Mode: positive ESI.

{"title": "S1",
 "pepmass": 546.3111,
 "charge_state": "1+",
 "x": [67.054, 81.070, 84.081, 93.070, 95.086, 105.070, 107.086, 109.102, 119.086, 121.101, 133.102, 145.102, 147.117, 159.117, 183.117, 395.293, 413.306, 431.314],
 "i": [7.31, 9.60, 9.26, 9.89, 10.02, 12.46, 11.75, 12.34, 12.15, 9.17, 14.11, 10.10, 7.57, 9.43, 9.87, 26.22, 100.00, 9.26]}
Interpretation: Composition C27H48NO8S+; not identified further. This scan alone may not settle the call. Retention 6.2 min.

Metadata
Organism or sample type: Mus musculus
Instrument: Q Exactive
Run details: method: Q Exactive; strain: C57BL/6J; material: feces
Data set: Hyperglycemic Gut Antibiotic Resilience
Keywords: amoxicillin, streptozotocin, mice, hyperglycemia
